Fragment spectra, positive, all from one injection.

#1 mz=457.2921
strong (>30%): 457.291 [C26H42NaO5+ (precursor)]
medium (5-30%): 81.070 [C6H9+] 95.085 [C7H11+] 107.086 [C8H11+] 109.101 [C8H13+] 119.085 [C9H11+] 121.101 133.101 [C10H13+] 135.117 [C10H15+] 145.101 [C11H13+] 147.117 [C11H15+] 159.117 [C12H15+] 317.247 [C21H33O2+] 331.152 [C17H24NaO5+]
weak (<5%): 93.070 [C7H9+] 97.065 [C6H9O+] 99.080 [C6H11O+] 105.070 [C8H9+] 125.096 149.132 [C11H17+] 315.155 439.361
Call: Ion formula probably C26H42NaO5+. Estimated probability 0.61. Retention 7.4 min.
Candidates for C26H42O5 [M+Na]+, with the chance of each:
- 1alpha,24,25-trihydroxy-22-oxavitamin D3, C=C1C(=CC=C2CCCC3(C)C2CCC3C(C)OCC(O)C(C)(C)O)CC(O)CC1O, p=9%
- C=C1C(=CC=C2CCCC3(C)C2CCC3C(C)OCCC(C)(O)CO)CC(O)CC1O, p=6%
- something else, p=85%

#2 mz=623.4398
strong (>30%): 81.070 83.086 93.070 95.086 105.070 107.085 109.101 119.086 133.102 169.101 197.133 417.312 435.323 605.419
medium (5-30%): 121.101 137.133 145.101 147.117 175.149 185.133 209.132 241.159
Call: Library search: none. Formula: undetermined. Fragments with one fitting formula: 169.101 C13H13+, 147.117 C11H15+, 145.101 C11H13+, 137.133 C10H17+, 133.102 C10H13+, 119.086 C9H11+, 109.101 C8H13+, 107.085 C8H11+, 105.070 C8H9+, 95.086 C7H11+, 93.070 C7H9+, 83.086 C6H11+, 81.070 C6H9+. Retention 6.9 min.

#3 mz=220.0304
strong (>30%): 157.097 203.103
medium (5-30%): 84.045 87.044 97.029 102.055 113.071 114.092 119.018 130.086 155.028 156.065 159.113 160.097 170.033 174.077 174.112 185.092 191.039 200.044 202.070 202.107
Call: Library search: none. Formula: undetermined. Retention 0.4 min.

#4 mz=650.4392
strong (>30%): 184.073 [C5H15NO4P+]
medium (5-30%): 86.097 [C5H12N+] 650.441 [C33H65NO9P+ (precursor)]
weak (<5%): 125.000 [C2H6O4P+]
Call: A weak lead: PC 25:1;O, C33H65NO9P, [M]+. Estimated probability 0.70. Retention 6.7 min.

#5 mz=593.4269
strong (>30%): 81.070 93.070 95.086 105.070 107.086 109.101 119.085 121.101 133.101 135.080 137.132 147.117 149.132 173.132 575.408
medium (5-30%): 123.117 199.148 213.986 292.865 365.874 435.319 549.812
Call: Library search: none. Formula: undetermined. Fragments with one fitting formula: 173.132 C13H17+, 149.132 C11H17+, 147.117 C11H15+, 137.132 C10H17+, 135.080 C9H11O+, 133.101 C10H13+, 123.117 C9H15+, 119.085 C9H11+, 109.101 C8H13+, 107.086 C8H11+, 105.070 C8H9+, 95.086 C7H11+, 93.070 C7H9+, 81.070 C6H9+. Retention 7.1 min.

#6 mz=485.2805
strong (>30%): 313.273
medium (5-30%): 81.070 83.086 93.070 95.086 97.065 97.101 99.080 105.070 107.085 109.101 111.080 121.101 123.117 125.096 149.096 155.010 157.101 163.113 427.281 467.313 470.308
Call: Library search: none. Formula: undetermined. Fragments with one fitting formula: 157.101 C12H13+, 149.096 C10H13O+, 123.117 C9H15+, 111.080 C7H11O+, 109.101 C8H13+, 107.085 C8H11+, 105.070 C8H9+, 99.080 C6H11O+, 97.101 C7H13+, 97.065 C6H9O+, 95.086 C7H11+, 93.070 C7H9+, 83.086 C6H11+, 81.070 C6H9+. Retention 5.9 min.

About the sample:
Organism listed for the study: Homo sapiens
Acquired on: Q Exactive
Sample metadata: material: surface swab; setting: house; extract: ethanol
Dataset: Homechem LCMS data
Repository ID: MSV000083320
